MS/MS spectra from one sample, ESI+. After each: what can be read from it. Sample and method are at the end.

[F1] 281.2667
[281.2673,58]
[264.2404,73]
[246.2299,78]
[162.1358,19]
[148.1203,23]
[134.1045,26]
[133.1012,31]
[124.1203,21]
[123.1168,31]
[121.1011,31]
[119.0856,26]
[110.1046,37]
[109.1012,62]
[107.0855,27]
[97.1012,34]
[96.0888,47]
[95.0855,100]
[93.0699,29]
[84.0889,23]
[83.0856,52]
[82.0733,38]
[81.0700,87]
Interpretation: A weak lead: FA 18:2 amide, C18H33NO, [M+H]+. The selected precursor is its M+1 isotope peak. Estimated probability 0.62. Observed at 614 s.

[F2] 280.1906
[280.1912,25] C16H26NO3+ (precursor)
[263.2369,64]
[245.2264,68]
[175.1481,17] C13H19+
[161.1324,24] C12H17+
[149.1324,19] C11H17+
[147.1167,27] C11H15+
[135.1167,21] C10H15+
[133.1011,38] C10H13+
[123.1167,33] C9H15+
[121.1011,29] C9H13+
[119.0855,25] C9H11+
[114.0913,17] C6H12NO+
[109.1012,70] C8H13+
[107.0855,23] C8H11+
[105.0699,17] C8H9+
[100.0756,18] C5H10NO+
[97.1011,38] C7H13+
[95.0855,100] C7H11+
[93.0698,24] C7H9+
[83.0856,51] C6H11+
[81.0700,91] C6H9+
Interpretation: Ion formula probably C16H26NO3+. Estimated probability 0.61. Observed at 614 s.

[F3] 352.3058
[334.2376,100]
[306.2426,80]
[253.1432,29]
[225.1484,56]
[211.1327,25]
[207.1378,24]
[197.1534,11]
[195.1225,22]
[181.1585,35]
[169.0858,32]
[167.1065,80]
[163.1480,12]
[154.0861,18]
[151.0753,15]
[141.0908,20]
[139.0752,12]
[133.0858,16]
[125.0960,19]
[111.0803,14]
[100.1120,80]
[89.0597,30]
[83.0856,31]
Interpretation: Composition C18H42NO5+; not identified further. Observed at 622 s.

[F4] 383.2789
[383.2747,39] C22H39O5+ (precursor)
[347.2582,9] C22H35O3+ (loss of 2 H2O)
[322.3104,8]
[277.2178,6]
[271.1541,75] C14H23O5+ (*c1ccc(OCCOCCOCCOCCO)cc1)
[233.1903,7] C16H25O+ (*CCOc1ccc(C(C)(C)CC(C)(C)C)cc1)
[209.1172,15] C12H17O3+
[177.1122,6]
[165.0911,58] C10H13O2+
[147.0802,13] C10H11O+
[133.0860,37]
[121.1010,11] C9H13+
[121.0648,100] C8H9O+
[119.0856,6] C9H11+
[109.1013,12] C8H13+
[107.0856,6] C8H11+
[105.0699,6] C8H9+
[95.0856,14] C7H11+
[93.0698,19] C7H9+
[91.0543,7] C7H7+
[89.0598,63]
[81.0701,11] C6H9+
Interpretation: Likely Triton X-45(n=4), CC(C)(C)CC(C)(C)c1ccc(OCCOCCOCCOCCO)cc1 (C22H38O5, [M+H]+). Estimated probability 0.74. Observed at 629 s.
Structure candidates for C22H38O5 [M+H]+, most likely first: 74% Triton X-45(n=4), CC(C)(C)CC(C)(C)c1ccc(OCCOCCOCCOCCO)cc1; 26% something else

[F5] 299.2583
[282.2509,28]
[264.2404,53]
[254.2559,27]
[246.2299,57]
[142.1307,62]
[141.1273,74] C9H17O+
[133.1011,26] C10H13+
[124.1201,31]
[123.1167,47] C9H15+
[121.1011,22] C9H13+
[111.1168,35] C8H15+
[110.1045,26]
[109.1012,44] C8H13+
[107.0855,32] C8H11+
[98.1044,34]
[97.1012,73] C7H13+
[96.0888,27]
[95.0855,61] C7H11+
[84.0889,26]
[83.0856,70] C6H11+
[82.0733,36]
[81.0700,100] C6H9+
Interpretation: Ion formula probably C18H35O3+. Estimated probability 0.87. Observed at 631 s.

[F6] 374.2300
[374.2305,100] C20H33NNaO4+ (precursor)
[356.2834,3]
[346.2745,15]
[328.2261,5]
[307.2272,2] C19H31O3+ (loss of CH2NNaO)
[306.2426,8] C19H32NO2+ (loss of CHNaO2)
[283.2631,2]
[236.1644,7] C14H22NO2+
[177.1275,2] C12H17O+
[171.1016,3] C9H15O3+
[154.0863,26] C8H12NO2+
[149.1329,2] C11H17+
[140.1070,2] C8H14NO+
[135.1169,2] C10H15+
[133.1009,1] C10H13+
[121.1012,1] C9H13+
[109.1008,2] C8H13+
[99.0804,1] C6H11O+
[95.0856,4] C7H11+
[93.0699,3] C7H9+
[83.0856,5] C6H11+
[81.0700,3] C6H9+
Interpretation: Ion formula probably C20H33NNaO4+. This ion alone may not settle the call. Estimated probability 0.59. Observed at 632 s.

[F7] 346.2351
[346.2355,100] C19H33NNaO3+ (precursor)
[328.2323,3]
[297.2343,3]
[279.2264,2]
[219.1744,7] C15H23O+
[147.0651,2]
[135.1169,3] C10H15+
[129.0545,2] C6H9O3+
[123.1168,2] C9H15+
[121.1012,3] C9H13+
[119.0855,2] C9H11+
[111.1169,2] C8H15+
[111.0441,2] C6H7O2+
[109.1010,5] C8H13+
[107.0855,3] C8H11+
[105.0699,2] C8H9+
[97.1013,2] C7H13+
[97.0650,2] C6H9O+
[95.0854,5] C7H11+
[93.0699,3] C7H9+
[83.0857,3] C6H11+
[81.0701,6] C6H9+
Interpretation: Ion formula probably C19H33NNaO3+. This ion alone may not settle the call. Estimated probability 0.78. Observed at 642 s.

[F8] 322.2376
[322.2380,100] C19H32NO3+ (precursor)
[280.2276,3] C17H30NO2+ (loss of C2H2O)
[266.1750,19] C15H24NO3+ (loss of C4H8)
[237.1724,11] C14H23NO2+•
[236.1646,43] C14H22NO2+ (loss of C5H10O)
[184.0969,7] C9H14NO3+
[181.1223,36] C11H17O2+
[154.0863,71] C8H12NO2+
[100.1121,4] C6H14N+
[83.0856,11] C6H11+
Interpretation: C19H32NO3+; most likely C19H31NO3 as [M+H]+. No structure assigned. Estimated probability 0.77. Observed at 646 s.

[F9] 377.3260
[377.3225,36] C21H45O5+ (precursor)
[359.2950,5]
[195.1228,48] C8H19O5+
[177.1124,9]
[151.0966,11] C6H15O4+
[147.1167,4] C11H15+
[135.1162,5] C10H15+
[133.0859,48]
[123.1169,6] C9H15+
[121.1011,6] C9H13+
[109.1013,9] C8H13+
[107.0856,5] C8H11+
[107.0705,7] C4H11O3+
[97.1012,5] C7H13+
[95.0855,14] C7H11+
[89.0598,100]
[85.1013,36] C6H13+
[83.0857,7] C6H11+
[81.0701,11] C6H9+
Interpretation: [M+H]+ of C21H44O5; a weak lead is 2-[2-[2-(2-tridecoxyethoxy)ethoxy]ethoxy]ethanol, CCCCCCCCCCCCCOCCOCCOCCOCCO or something close to it. Estimated probability 0.61. Observed at 657 s.
Structure candidates for C21H44O5 [M+H]+, most likely first: 61% 2-[2-[2-(2-tridecoxyethoxy)ethoxy]ethoxy]ethanol, CCCCCCCCCCCCCOCCOCCOCCOCCO; 39% something else

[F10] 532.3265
[335.2218,51] C20H31O4+
[221.1173,24] C13H17O3+
[203.1063,4] C13H15O2+
[175.1116,9] C12H15O+
[163.0753,100] C10H11O2+
[105.0335,26] C7H5O+
[85.0285,25] C4H5O2+
Interpretation: C30H46NO7+; most likely C30H42O7 as [M+NH4]+. No structure assigned. Estimated probability 0.77. Observed at 659 s.

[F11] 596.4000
[439.3055,43]
[397.2955,9]
[369.2625,9]
[295.2278,16] C18H31O3+
[277.2167,8] C18H29O2+
[253.2529,37] C17H33O+
[197.0811,6] C10H13O4+
[187.0602,100] C8H11O5+
[127.0389,26] C6H7O3+
[123.1170,11] C9H15+
[111.1168,6] C8H15+
[109.1012,17] C8H13+
[109.0286,18] C6H5O2+
[99.0439,14] C5H7O2+
[97.1012,15] C7H13+
[97.0284,16] C5H5O2+
[95.0856,26] C7H11+
[85.1014,13] C6H13+
[85.0286,9] C4H5O2+
[83.0857,16] C6H11+
[81.0701,20] C6H9+
[81.0337,65] C5H5O+
Interpretation: C29H58NO11+; most likely C29H54O11 as [M+NH4]+. No structure assigned. A better scan would help confirm this. Estimated probability 0.88. Observed at 660 s.

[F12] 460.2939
[363.3107,100] C20H43O5+ (loss of H3NO3S)
[257.2479,5] C16H33O2+
[195.1227,37] C8H19O5+
[177.1124,11] C8H17O4+
[151.0968,6] C6H15O4+
[133.0859,44] C6H13O3+
[107.0703,7] C4H11O3+
[97.1010,4] C7H13+
[89.0598,93] C4H9O2+
[85.1013,15] C6H13+
Interpretation: Likely CCCCCCCCCCCCOCCOCCOCCOCCOS(=O)(=O)O or a close isomer (C20H42O8S, [M+NH4]+). Likely class: Organic sulfuric acids and derivatives. Estimated probability 0.75. Observed at 665 s.
Structure candidates for C20H42O8S [M+NH4]+, most likely first: 75% CCCCCCCCCCCCOCCOCCOCCOCCOS(=O)(=O)O; 25% something else

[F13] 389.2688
[336.3260,60]
[319.2995,100]
[301.2890,50] C22H37+ (loss of C2O4)
[175.1481,19] C13H19+
[161.1325,17] C12H17+
[149.1325,20] C11H17+
[147.1168,18] C11H15+
[137.1324,16] C10H17+
[135.1167,26] C10H15+
[133.1011,22] C10H13+
[123.1168,33] C9H15+
[121.1012,30] C9H13+
[119.0855,14] C9H11+
[114.0913,12]
[111.1168,27] C8H15+
[109.1012,52] C8H13+
[107.0855,18] C8H11+
[97.1012,56] C7H13+
[95.0855,77] C7H11+
[93.0699,17] C7H9+
[83.0856,57] C6H11+
[81.0700,74] C6H9+
Interpretation: C24H37O4+; most likely C24H36O4 as [M+H]+. No structure assigned. Estimated probability 0.83. Observed at 667 s.

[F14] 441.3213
[391.3206,11]
[381.3007,74] C23H41O4+ (loss of C2H4O2)
[373.3094,15]
[265.2518,39] C18H33O+
[247.2415,13] C18H31+
[163.1480,13] C12H19+
[159.0653,100] C7H11O4+
[149.1326,21] C11H17+
[135.1168,37] C10H15+
[123.1173,21] C9H15+
[121.1012,44] C9H13+
[117.0545,17] C5H9O3+
[111.1171,15] C8H15+
[109.1012,45] C8H13+
[107.0853,22] C8H11+
[97.1012,41] C7H13+
[97.0648,12] C6H9O+
[95.0855,75] C7H11+
[93.0701,16] C7H9+
[85.1013,11] C6H13+
[83.0857,52] C6H11+
[81.0700,63] C6H9+
Interpretation: C25H45O6+; most likely C25H44O6 as [M+H]+. No structure assigned. Estimated probability 0.93. Observed at 669 s.

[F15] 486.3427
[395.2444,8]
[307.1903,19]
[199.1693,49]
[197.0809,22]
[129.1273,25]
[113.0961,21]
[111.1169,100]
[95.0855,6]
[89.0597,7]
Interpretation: Candidate ion formulas, none certain: C26H48NO7+ (88% of fragment height). If C26H48NO7+: fragments: 199.1693 C12H23O2+, 197.0809 C10H13O4+, 129.1273 C8H17O+, 113.0961 C7H13O+, 111.1169 C8H15+, 95.0855 C7H11+. Observed at 677 s.

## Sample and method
Source given for the study: environmental samples
Acquired on: Q Exactive
This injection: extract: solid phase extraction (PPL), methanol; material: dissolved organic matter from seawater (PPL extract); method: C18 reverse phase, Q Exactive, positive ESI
Data set: Lab ETNP 2017 and 2018
